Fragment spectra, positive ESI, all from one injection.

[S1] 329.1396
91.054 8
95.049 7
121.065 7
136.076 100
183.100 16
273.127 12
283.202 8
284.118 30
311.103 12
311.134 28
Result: Losses from the precursor: CH3NO to 284.118. Small ions: 136.076 C8H10NO+, 95.049 C6H7O+, 91.054 C7H7+. Formula: undetermined. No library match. RT = 233 s

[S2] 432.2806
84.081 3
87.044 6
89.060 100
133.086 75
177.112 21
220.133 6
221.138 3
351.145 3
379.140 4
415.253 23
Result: Losses from the precursor: NH3 to 415.253. Main product ions: 415.253 C18H39O10+, 89.060 C4H9O2+. Likely Nonaethylene glycol, OCCOCCOCCOCCOCCOCCOCCOCCOCCO (C18H38O10, [M+NH4]+). Confidence 0.86. RT = 233 s.
Possible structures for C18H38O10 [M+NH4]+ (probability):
86% Nonaethylene glycol, OCCOCCOCCOCCOCCOCCOCCOCCOCCO
14% not listed

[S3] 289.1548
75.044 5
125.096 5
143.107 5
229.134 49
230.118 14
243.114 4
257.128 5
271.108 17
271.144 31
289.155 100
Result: Losses from the precursor: H2O to 271.144, CH4O to 257.128, C2H4O2 to 229.134. Peaks explained: 271.144 C16H19N2O2+, 257.128 C15H17N2O2+, 230.118 C14H16NO2+, 229.134 C14H17N2O+. Ion formula probably C16H21N2O3+. Confidence 0.61. RT = 234 s

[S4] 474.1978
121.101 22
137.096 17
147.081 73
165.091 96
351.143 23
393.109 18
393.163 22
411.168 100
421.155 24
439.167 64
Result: Peaks explained: 351.143 C18H23O7+, 165.091 C10H13O2+, 147.081 C10H11O+, 137.096 C9H13O+. Ion formula probably C21H32NO11+. Confidence 0.79. RT = 234 s

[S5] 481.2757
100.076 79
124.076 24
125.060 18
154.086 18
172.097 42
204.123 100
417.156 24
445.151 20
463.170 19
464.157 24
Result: Small ions: 172.097 C8H14NO3+, 124.076 C7H10NO+, 100.076 C5H10NO+. Formula candidates: C21H41N2O10+ (score 0.37, explains 68%). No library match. RT = 236 s

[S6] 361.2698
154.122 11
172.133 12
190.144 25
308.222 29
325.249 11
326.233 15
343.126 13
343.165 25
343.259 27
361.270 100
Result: Losses from the precursor: H2O to 343.259, H2O + NH3 to 326.233, 2 H2O to 325.249. Ion C18H37N2O5+, likely [M+H]+ of C18H36N2O5; structure open. Confidence 0.77. RT = 236 s

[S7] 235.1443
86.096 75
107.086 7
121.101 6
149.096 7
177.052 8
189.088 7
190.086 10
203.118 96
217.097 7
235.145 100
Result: Losses from the precursor: CH4O to 203.118, C2H7N to 190.086. The ion is C13H19N2O2+. A better scan would help confirm this. Confidence 0.92. RT = 238 s

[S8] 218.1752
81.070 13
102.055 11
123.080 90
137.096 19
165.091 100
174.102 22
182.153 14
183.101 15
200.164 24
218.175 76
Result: Losses from the precursor: H2O to 200.164, 2 H2O to 182.153. Assigned ions: 200.164 C11H22NO2+, 182.153 C11H20NO+, 137.096 C9H13O+, 102.055 C4H8NO2+, 81.070 C6H9+. The ion is C11H24NO3+. Confidence 0.98. RT = 240 s

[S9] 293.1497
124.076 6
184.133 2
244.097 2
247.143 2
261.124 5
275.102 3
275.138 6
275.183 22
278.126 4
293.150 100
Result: Losses from the precursor: H2O to 275.138, CH4O to 261.124. Ion formula probably C15H21N2O4+. A better scan would help confirm this. RT = 242 s

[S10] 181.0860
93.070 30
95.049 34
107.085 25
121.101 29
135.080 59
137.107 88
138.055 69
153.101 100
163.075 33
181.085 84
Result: Losses from the precursor: H2O to 163.075, C2H2O3 to 107.085. Fragment formulas: 163.075 C10H11O2+, 95.049 C6H7O+, 93.070 C7H9+. The ion is C10H13O3+. RT = 242 s

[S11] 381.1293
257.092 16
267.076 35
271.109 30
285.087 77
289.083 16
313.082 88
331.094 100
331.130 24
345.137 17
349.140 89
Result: Assigned ions: 313.082 C16H13N2O5+, 285.087 C15H13N2O4+, 267.076 C15H11N2O3+, 257.092 C14H13N2O3+. Ion C17H21N2O8+, likely [M+H]+ of C17H20N2O8; structure open. RT = 243 s

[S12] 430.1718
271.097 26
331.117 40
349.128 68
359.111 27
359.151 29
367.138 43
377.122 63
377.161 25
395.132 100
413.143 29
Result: Peaks explained: 377.122 C19H21O8+, 349.128 C18H21O7+. Ion C19H28NO10+, likely [M+NH4]+ of C19H24O10; structure open. Confidence 0.94. RT = 243 s

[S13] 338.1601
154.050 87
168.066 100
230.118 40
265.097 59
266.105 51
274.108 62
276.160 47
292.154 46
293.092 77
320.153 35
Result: Losses from the precursor: CH2O2 to 292.154. Small ions: 168.066 C8H10NO3+, 154.050 C7H8NO3+. Formula: undetermined. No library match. RT = 243 s

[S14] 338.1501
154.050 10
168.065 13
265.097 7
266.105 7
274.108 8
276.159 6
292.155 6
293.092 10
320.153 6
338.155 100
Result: Losses from the precursor: C2H7N to 293.092. Formula candidates: C19H20N3O3+ (score 0.60, explains 63%). If right, neutral C19H19N3O3, [M+H]+. If C19H20N3O3+: fragment formulas: 293.092 C17H13N2O3+, 265.097 C16H13N2O2+, 168.065 C8H10NO3+, 154.050 C7H8NO3+. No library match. RT = 243 s

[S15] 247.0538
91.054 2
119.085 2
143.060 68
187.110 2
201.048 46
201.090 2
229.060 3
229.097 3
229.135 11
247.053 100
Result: Losses from the precursor: CH2O2 to 201.048. Fragment formulas: 201.048 C11H9N2S+, 143.060 C9H7N2+. Tentatively Dihydrocamalexic acid, O=C(O)C1CSC(c2c[nH]c3ccccc23)=N1 (C12H10N2O2S, [M+H]+). Confidence 0.57. RT = 244 s.
Possible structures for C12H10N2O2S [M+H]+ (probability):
57% Dihydrocamalexic acid, O=C(O)C1CSC(c2c[nH]c3ccccc23)=N1
3% O=C(O)C1CSC(c2cccc3[nH]ccc23)=N1
40% not listed

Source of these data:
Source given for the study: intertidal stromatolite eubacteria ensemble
Acquired on: Q Exactive
Study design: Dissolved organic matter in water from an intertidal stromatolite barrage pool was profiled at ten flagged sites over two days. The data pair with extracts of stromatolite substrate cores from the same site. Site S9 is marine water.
Material: pool water (dissolved organic matter)
Method: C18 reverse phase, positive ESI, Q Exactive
Setting: stromatolite barrage pool
Site: S8
Data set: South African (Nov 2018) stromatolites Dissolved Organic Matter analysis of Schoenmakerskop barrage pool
